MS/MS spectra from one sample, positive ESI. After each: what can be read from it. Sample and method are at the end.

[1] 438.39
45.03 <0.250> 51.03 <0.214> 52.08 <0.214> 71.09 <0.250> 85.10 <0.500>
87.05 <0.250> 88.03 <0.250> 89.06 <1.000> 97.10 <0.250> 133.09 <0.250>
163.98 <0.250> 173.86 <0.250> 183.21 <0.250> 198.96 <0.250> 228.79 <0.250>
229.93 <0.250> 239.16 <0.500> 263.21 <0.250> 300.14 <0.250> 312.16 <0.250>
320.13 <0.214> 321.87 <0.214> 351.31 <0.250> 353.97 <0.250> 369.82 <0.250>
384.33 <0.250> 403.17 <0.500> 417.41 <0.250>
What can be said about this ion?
Ion formula probably C27H52NO3+. This spectrum alone may not be enough to confirm it. RT 27 s.

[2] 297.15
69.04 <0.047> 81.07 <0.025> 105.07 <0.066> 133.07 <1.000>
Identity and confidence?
Ion formula probably C19H21O3+. This spectrum alone may not be enough to confirm it. RT 41 s.

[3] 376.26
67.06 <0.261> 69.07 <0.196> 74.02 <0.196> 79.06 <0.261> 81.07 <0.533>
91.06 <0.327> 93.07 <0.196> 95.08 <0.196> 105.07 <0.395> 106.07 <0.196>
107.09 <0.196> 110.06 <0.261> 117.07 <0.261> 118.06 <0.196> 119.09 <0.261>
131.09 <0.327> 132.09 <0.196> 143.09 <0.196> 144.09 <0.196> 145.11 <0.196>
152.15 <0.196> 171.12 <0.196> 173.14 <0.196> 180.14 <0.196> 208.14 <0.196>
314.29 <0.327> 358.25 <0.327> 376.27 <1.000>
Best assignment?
Ion formula probably C19H38NO6+. This spectrum alone may not be enough to confirm it. RT 41 s.

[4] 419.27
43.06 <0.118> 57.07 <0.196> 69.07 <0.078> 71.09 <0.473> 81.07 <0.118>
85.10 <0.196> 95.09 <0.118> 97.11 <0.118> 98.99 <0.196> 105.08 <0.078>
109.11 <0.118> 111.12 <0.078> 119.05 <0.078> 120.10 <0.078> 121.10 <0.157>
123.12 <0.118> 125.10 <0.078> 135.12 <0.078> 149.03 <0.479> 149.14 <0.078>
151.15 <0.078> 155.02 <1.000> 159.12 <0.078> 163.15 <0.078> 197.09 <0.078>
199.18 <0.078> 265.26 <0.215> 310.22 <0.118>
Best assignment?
Ion formula probably C20H39N2O7+. This spectrum alone may not be enough to confirm it. RT 43 s.

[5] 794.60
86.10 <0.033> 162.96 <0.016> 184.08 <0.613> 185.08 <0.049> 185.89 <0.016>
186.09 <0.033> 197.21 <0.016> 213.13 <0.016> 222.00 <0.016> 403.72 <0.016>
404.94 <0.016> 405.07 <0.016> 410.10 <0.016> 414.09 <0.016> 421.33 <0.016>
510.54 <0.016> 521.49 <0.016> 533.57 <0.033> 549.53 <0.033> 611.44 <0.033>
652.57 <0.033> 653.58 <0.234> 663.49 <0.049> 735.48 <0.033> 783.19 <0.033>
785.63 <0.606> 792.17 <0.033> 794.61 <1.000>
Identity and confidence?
Ion formula probably C46H85NO7P+. RT 56 s.

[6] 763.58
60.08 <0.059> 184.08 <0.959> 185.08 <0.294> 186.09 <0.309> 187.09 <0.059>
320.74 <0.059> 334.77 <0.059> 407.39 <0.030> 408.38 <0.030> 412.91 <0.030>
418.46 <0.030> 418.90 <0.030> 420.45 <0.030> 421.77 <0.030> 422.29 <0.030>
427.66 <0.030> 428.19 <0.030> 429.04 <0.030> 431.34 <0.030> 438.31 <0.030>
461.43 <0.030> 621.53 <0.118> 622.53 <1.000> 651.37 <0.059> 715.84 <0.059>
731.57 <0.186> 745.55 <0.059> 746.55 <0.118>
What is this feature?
Fragments: 746.55 C44H77NO6P+, 622.53 C38H73NO3P+, 184.08 C12H10NO+, 60.08 C3H10N+. Ion formula probably C44H80N2O6P+. RT 65 s.

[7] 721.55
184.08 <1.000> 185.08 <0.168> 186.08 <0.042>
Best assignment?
Main product ions: 186.08 C8H12NO4+, 184.08 C12H10NO+. Likely formula C38H78N2O8P ([M]+, ion C38H78N2O8P+). RT 80 s.

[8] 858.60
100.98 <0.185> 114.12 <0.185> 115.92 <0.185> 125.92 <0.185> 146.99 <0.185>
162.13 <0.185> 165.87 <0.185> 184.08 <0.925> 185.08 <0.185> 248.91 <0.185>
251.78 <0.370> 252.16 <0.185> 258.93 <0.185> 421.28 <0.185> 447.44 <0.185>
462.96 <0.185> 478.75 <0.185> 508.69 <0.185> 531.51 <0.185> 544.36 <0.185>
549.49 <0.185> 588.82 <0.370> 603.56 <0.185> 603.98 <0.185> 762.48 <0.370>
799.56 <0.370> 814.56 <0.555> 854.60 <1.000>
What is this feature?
Ion formula probably C50H85NO8P+. RT 118 s.

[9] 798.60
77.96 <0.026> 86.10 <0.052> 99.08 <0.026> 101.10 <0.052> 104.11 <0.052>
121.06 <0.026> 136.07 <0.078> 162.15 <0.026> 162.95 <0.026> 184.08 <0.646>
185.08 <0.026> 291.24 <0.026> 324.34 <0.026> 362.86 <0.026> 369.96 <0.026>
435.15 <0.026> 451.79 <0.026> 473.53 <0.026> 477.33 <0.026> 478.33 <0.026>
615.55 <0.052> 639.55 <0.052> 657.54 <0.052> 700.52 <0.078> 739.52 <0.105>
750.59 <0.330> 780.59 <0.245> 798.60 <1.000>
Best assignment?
Likely formula C45H84NO8P ([M+H]+, ion C45H85NO8P+). RT 121 s.

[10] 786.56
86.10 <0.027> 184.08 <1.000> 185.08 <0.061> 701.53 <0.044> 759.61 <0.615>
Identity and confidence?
Ion formula probably C41H82NNaO9P+. Another ion of the same compound would help confirm this. RT 133 s.

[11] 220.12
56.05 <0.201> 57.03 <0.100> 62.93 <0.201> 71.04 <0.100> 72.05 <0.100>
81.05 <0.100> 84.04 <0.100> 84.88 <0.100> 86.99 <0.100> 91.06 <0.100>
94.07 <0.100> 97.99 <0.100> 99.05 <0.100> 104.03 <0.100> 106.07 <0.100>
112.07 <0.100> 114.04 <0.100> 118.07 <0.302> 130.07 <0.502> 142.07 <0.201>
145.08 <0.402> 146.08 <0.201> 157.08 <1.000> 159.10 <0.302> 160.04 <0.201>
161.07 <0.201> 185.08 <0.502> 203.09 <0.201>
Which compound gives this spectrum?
Ion formula probably C9H18NO5+. This spectrum alone may not be enough to confirm it. RT 139 s.

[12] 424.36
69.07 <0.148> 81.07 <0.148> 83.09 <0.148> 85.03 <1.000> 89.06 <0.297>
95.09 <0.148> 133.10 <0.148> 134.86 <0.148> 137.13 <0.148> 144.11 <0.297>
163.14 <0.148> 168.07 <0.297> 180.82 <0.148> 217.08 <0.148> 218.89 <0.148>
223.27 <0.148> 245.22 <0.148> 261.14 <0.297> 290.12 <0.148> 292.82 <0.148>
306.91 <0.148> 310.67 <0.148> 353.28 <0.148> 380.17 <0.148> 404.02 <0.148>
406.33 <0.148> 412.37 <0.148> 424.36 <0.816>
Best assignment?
Ion formula probably C22H50NO6+. This spectrum alone may not be enough to confirm it. RT 142 s.

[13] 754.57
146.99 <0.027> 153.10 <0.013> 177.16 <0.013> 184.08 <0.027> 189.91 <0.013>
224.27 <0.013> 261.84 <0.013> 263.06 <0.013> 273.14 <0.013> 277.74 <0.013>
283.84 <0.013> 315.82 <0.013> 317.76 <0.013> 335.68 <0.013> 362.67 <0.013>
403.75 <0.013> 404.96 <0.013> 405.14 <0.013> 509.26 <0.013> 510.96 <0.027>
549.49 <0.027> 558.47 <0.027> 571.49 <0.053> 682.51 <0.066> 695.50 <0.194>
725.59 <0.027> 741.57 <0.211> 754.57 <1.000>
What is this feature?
A weak lead: PC O-33:1, C41H82NO7P, [M+Na]+. This scan alone may not settle the call. RT 153 s.

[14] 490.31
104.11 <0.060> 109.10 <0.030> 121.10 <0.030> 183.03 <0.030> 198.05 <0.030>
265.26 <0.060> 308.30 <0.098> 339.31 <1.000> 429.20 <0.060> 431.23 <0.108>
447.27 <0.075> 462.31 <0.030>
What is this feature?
Ion formula probably C23H50NNaO4PS+. Another ion of the same compound would help confirm this. RT 179 s.

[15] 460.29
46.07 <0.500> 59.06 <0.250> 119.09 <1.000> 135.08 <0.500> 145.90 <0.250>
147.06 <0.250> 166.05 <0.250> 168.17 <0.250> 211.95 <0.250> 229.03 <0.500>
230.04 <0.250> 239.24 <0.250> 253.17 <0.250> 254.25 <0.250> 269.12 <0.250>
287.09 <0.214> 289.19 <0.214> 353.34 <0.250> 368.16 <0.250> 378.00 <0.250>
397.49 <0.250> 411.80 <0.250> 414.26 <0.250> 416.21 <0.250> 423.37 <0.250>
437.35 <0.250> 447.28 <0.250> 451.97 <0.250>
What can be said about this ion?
Ion formula probably C23H42NO8+. This spectrum alone may not be enough to confirm it. RT 185 s.

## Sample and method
Organism: Homo sapiens
MS platform: ABI Sciex 6600 TripleTOF
Preparation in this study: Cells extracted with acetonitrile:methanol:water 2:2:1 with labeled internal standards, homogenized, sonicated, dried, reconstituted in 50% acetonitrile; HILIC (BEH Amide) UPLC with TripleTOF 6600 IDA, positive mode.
Genotype: YEATS6 knockdown
Strain: MCF-7
Material: breast cancer cells
Sample: chromatography: Reversed phase; ACQUITY UPLC BEH Amide (100 x 2.1mm,1.7um); sample source: MCF-7 cell
Title: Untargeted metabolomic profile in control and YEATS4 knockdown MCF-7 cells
